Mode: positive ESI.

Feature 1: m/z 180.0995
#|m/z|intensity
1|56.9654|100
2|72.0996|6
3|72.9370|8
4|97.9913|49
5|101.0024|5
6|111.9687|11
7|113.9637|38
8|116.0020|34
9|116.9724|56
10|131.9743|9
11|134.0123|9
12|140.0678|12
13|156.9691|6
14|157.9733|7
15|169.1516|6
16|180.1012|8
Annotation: Ion formula C8H15NNaO2+; adduct and structure open. Another ion of the same compound would help confirm this. Much of the strong signal is not assigned to this ion. tR 2.0 min.

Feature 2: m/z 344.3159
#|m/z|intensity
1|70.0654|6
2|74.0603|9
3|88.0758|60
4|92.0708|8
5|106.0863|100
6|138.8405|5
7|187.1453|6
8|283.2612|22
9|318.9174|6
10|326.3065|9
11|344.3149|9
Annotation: [M+H]+ of C20H41NO3; probably N,N-bis(2-hydroxyethyl)hexadecanamide, CCCCCCCCCCCCCCCC(=O)N(CCO)CCO or a near isomer. tR 7.1 min.
Chance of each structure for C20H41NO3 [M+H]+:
N,N-bis(2-hydroxyethyl)hexadecanamide, CCCCCCCCCCCCCCCC(=O)N(CCO)CCO, p=0.74
not listed, p=0.26

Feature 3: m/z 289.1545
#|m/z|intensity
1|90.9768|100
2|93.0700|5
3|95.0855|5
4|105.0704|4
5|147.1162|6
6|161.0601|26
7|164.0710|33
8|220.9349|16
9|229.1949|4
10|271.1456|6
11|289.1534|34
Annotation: Ion formula C16H21N2O3+; adduct and structure open. A better scan would help confirm this. tR 4.3 min.

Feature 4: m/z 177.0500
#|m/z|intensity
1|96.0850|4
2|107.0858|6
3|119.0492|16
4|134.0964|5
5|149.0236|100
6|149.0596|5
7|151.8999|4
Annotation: Not annotated. tR 5.0 min.

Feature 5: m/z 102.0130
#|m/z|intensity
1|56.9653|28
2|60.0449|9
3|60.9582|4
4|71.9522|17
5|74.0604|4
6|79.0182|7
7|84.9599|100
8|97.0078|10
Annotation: Reads as inorganic or metal-containing ion. tR 12.3 min.

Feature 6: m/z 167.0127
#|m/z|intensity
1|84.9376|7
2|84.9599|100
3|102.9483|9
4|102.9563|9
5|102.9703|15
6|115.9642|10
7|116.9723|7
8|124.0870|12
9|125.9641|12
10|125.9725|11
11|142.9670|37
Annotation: Reads as inorganic or metal-containing ion. tR 7.8 min.

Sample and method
Organism: Rattus norvegicus
MS platform: Q Exactive
Preparation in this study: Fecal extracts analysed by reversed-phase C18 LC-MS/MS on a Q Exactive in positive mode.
Sample metadata: treatment: prebiotic diet; material: feces; setting: normal light-dark cycle
Data set: ONR Primary - Rat - fecal
